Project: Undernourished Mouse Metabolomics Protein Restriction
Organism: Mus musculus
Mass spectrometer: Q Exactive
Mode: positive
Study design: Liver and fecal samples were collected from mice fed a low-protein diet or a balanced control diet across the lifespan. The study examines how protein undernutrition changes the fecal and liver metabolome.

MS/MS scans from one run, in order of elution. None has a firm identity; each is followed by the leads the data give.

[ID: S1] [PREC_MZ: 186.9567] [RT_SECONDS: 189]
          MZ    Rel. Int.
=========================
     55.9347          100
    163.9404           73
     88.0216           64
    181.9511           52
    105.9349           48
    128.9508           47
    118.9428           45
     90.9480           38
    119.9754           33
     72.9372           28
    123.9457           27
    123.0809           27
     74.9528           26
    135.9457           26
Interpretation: Likely inorganic or metal-containing ion. (p = 0.80)

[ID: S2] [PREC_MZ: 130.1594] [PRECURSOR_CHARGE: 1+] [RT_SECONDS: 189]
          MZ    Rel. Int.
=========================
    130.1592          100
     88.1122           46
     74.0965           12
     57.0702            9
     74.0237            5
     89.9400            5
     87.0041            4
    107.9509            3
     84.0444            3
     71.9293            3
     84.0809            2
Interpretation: Losses from the precursor: C3H6 to 88.1122, C4H8 to 74.0965. Peaks explained: 88.1122 C5H14N+, 74.0965 C4H12N+, 57.0702 C4H9+. Best ion formula, uncertain: C8H20N+. (p = 0.86)

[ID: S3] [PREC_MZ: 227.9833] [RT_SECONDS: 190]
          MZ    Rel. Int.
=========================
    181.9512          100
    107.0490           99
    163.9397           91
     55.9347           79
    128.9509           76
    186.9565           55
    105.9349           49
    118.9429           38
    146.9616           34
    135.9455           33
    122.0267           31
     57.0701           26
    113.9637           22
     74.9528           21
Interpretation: Likely inorganic or metal-containing ion. (p = 0.80)

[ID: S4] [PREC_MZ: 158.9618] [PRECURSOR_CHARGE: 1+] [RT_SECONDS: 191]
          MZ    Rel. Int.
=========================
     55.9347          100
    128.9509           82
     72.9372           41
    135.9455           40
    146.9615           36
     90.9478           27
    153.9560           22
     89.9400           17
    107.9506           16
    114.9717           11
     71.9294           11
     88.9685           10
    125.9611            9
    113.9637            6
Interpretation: Likely inorganic or metal-containing ion. (p = 0.80)

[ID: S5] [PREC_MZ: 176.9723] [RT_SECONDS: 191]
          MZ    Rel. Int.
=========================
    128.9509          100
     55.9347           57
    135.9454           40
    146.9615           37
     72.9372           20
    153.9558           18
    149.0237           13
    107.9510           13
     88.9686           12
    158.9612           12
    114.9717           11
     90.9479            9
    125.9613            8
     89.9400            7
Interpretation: Likely inorganic or metal-containing ion. (p = 0.80)

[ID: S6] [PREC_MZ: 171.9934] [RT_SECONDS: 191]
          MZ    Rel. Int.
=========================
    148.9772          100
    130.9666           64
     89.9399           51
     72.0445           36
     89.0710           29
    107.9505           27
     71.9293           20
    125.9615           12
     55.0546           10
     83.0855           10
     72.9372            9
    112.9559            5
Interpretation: Likely inorganic or metal-containing ion. (p = 0.80)

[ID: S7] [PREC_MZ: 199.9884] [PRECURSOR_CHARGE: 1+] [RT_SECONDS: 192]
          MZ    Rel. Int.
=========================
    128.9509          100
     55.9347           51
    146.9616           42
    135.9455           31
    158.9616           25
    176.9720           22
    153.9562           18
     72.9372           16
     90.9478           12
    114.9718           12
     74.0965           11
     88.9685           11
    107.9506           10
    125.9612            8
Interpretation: Likely inorganic or metal-containing ion. (p = 0.80)

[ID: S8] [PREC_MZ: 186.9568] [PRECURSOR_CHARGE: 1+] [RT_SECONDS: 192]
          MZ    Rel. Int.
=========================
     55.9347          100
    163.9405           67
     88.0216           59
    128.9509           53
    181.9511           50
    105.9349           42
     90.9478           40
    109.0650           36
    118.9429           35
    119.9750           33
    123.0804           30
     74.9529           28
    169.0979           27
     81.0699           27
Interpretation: Likely inorganic or metal-containing ion. (p = 0.80)
